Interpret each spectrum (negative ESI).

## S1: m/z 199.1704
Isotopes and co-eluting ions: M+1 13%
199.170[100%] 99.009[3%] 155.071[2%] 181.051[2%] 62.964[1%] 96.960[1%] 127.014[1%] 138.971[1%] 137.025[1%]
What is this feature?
Composition C12H23O2-; not identified further. Retention time: 1.0 min. Collision energy 30.

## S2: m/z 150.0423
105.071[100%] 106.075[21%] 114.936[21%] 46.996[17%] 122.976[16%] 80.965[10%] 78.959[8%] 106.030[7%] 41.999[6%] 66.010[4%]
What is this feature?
Tentative composition C5H4N5O-. A better scan would help confirm this. Much of the strong signal is not assigned to this ion. Retention time: 1.1 min. Collision energy 30.

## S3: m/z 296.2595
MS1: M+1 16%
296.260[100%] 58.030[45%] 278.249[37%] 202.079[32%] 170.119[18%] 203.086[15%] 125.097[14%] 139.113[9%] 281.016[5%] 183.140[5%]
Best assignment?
A weak lead: FA 18:1;O amide, C18H35NO2, [M-H]-. Retention time: 1.1 min. Collision energy 30.
Peaks: m/z 296.260 C18H34NO2- precursor | m/z 278.249 C18H32NO- | m/z 183.140 C11H19O2- | m/z 170.119 C9H16NO2- | m/z 139.113 C9H15O- | m/z 125.097 C8H13O- | m/z 58.030 C2H4NO-

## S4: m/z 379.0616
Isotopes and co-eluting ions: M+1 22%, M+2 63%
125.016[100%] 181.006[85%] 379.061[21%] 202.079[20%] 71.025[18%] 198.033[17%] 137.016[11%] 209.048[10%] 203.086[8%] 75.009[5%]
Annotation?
Small ions: 75.009 C2H3O3-, 71.025 C2H3N2O-. No formula scored well. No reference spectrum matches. Retention time: 1.0 min. Collision energy 30.

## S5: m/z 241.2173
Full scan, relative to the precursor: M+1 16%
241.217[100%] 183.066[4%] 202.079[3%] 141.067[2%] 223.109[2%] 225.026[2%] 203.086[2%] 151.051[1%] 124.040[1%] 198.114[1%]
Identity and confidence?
Ion C15H29O2-, likely [M-H]- of C15H30O2; structure open. Retention time: 1.0 min. Collision energy 30.

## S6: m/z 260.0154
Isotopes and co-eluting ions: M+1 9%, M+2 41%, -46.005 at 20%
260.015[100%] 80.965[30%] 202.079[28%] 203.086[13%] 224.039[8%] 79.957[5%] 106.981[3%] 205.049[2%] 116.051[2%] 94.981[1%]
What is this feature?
Mass differences fit HCl to 224.039. No formula scored well. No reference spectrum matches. Retention time: 1.1 min. Collision energy 30.

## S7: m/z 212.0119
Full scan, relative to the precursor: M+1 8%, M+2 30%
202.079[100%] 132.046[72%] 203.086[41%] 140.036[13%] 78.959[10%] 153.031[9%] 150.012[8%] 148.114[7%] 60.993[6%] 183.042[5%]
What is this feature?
Mass differences fit HPO3 to 132.046. No formula scored well. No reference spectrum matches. Retention time: 1.1 min. Collision energy 30.

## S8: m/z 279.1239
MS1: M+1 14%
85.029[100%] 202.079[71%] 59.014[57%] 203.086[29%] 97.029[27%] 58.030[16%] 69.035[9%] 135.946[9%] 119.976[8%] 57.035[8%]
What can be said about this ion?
Ion C15H19O5-, likely [M-H]- of C15H20O5; structure open. Retention time: 1.1 min. Collision energy 30.
Peaks: m/z 97.029 C5H5O2- | m/z 85.029 C4H5O2- | m/z 69.035 C4H5O- | m/z 59.014 C2H3O2- | m/z 57.035 C3H5O-

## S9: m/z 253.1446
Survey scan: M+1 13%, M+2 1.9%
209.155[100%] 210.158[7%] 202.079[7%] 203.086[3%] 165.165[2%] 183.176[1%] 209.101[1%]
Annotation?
[M-H]- of C14H22O4, probably C=C1C(=O)OC(CCCCCCCC)C1C(=O)O. Retention time: 1.0 min. Collision energy 30.
Possible structures for C14H22O4 [M-H]- (probability): C=C1C(=O)OC(CCCCCCCC)C1C(=O)O, p=0.81 | other, p=0.19
Peaks: m/z 209.155 C13H21O2-

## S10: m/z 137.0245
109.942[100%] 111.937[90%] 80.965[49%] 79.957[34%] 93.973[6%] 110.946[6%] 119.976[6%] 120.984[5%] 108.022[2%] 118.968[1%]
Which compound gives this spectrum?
Tentative composition C7H5O3-. Much of the strong signal is not assigned to this ion. Retention time: 1.0 min. Collision energy 30.

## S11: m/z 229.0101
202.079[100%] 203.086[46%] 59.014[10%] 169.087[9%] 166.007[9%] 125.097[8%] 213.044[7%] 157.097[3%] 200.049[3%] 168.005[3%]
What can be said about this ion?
Tentative composition C7H5N2O7-. Another ion of the same compound would help confirm this. The spectrum may be mixed. Retention time: 1.0 min. Collision energy 30.

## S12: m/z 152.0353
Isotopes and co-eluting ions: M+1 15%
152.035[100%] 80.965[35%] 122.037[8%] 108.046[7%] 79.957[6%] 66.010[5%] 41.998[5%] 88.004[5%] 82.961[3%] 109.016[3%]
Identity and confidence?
Composition C7H6NO3-; not identified further. May be an in-source fragment. Retention time: 1.0 min. Collision energy 30.

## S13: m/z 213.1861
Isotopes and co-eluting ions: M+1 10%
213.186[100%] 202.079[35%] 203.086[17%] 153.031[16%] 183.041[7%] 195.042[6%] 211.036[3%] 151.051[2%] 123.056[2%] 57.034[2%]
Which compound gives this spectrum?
Ion C13H25O2-, likely [M-H]- of C13H26O2; structure open. Retention time: 1.0 min. Collision energy 30.

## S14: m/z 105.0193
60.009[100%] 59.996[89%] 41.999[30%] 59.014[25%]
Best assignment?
Composition C3H5O4-; not identified further. Much of the strong signal is not assigned to this ion. Retention time: 1.0 min. Collision energy 30.

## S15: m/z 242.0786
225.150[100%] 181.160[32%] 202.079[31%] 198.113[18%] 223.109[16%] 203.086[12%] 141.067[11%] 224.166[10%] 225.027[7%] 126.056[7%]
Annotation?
Tentative composition C9H12N3O5-. A better scan would help confirm this. The spectrum may be mixed. Retention time: 1.0 min. Collision energy 30.

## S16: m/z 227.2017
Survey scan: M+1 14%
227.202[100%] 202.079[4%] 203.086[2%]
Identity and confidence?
Tentative composition C14H27O2-. Retention time: 1.0 min. Collision energy 30.

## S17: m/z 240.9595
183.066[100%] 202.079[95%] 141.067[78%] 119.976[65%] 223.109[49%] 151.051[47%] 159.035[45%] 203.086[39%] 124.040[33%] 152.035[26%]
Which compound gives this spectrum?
Composition C4H5N2O6S2-; not identified further. Another ion of the same compound would help confirm this. Much of the strong signal is not assigned to this ion. The spectrum may be mixed. Retention time: 1.1 min. Collision energy 30.

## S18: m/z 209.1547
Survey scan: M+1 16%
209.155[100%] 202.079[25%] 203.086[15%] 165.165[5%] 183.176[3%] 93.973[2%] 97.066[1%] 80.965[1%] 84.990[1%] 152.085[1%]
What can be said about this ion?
Composition C13H21O2-; not identified further. May be an in-source fragment. Retention time: 1.0 min. Collision energy 30.

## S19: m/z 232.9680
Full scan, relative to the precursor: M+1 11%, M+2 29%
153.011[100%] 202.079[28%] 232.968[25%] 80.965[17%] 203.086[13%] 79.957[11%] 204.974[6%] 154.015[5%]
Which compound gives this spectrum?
Mass differences fit SO3 to 153.011. Candidate ion formulas, none certain: C7H6O5PS- 0.37. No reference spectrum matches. Retention time: 1.0 min. Collision energy 30.

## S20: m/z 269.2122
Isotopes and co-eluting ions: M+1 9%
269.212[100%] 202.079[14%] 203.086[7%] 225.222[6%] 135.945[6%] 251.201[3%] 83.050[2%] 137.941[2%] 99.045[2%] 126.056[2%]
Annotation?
Ion C16H29O3-, likely [M-H]- of C16H30O3; structure open. Retention time: 1.0 min. Collision energy 30.

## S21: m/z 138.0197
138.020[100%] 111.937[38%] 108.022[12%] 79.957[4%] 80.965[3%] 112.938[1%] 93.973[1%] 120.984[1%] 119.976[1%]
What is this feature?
Reads as inorganic or metal-containing ion. The spectrum may be mixed. Retention time: 1.0 min. Collision energy 30.

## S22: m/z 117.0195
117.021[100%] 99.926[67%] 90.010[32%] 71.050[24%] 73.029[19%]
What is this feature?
Composition C4H5O4-; not identified further. Retention time: 1.1 min. Collision energy 30.

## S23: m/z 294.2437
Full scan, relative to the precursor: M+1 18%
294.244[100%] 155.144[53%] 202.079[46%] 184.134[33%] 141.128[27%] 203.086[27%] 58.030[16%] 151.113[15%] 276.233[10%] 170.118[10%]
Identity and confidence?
Tentative composition C18H32NO2-. Retention time: 1.1 min. Collision energy 30.
Peaks: m/z 294.244 C18H32NO2- precursor | m/z 276.233 C18H30NO- | m/z 184.134 C10H18NO2- | m/z 170.118 C9H16NO2- | m/z 155.144 C10H19O- | m/z 151.113 C10H15O- | m/z 141.128 C9H17O- | m/z 58.030 C2H4NO-

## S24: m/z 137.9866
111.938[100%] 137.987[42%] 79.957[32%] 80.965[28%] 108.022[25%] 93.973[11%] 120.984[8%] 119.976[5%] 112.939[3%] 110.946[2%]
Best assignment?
Reads as inorganic or metal-containing ion. The spectrum may be mixed. Retention time: 1.0 min. Collision energy 30.

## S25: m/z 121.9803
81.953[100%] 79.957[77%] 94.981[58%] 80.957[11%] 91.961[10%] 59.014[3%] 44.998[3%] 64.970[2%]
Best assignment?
Reads as inorganic or metal-containing ion. The spectrum may be mixed. Retention time: 1.1 min. Collision energy 30.

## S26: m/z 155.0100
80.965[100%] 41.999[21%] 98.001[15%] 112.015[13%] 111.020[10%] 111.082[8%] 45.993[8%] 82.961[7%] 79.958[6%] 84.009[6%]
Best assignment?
Reads as inorganic or metal-containing ion. The spectrum may be mixed. Retention time: 1.0 min. Collision energy 30.

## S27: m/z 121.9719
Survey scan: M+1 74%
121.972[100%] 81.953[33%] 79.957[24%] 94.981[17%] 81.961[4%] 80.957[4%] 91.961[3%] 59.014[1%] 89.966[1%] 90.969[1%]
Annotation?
Reads as inorganic or metal-containing ion. Retention time: 1.1 min. Collision energy 30.

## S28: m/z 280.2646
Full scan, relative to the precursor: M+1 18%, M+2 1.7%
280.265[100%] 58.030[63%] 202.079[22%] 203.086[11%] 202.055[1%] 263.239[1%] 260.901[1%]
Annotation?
A weak lead: FA 18:1 amide, C18H35NO, [M-H]-. A better scan would help confirm this. Retention time: 1.0 min. Collision energy 30.
Peaks: m/z 280.265 C18H34NO- precursor | m/z 58.030 C2H4NO-

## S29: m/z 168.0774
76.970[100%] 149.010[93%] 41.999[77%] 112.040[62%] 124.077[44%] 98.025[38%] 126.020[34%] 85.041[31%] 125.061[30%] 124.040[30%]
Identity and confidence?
Ion C7H10N3O2-, likely [M-H]- of C7H11N3O2; structure open. The spectrum may be mixed. Retention time: 1.0 min. Collision energy 30.

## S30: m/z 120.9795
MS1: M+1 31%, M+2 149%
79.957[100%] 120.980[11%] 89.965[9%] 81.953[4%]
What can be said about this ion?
Ion C2H2NO3S-, likely [M-H]- of C2H3NO3S; structure open. The selected precursor is its M+1 isotope peak. Retention time: 1.1 min. Collision energy 30.

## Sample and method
MS platform: Thermo Orbitrap Exploris 120
Study design: Untargeted metabolomics of wild-type and CRISPR TIGAR-knockout HT-29 Cl.16E goblet-like colon cells grown in bicarbonate-free DMEM with dialyzed serum. The design compares knockout with wild type, three biological replicates each, to see effects on the pentose phosphate pathway.
Run type: pooled QC
This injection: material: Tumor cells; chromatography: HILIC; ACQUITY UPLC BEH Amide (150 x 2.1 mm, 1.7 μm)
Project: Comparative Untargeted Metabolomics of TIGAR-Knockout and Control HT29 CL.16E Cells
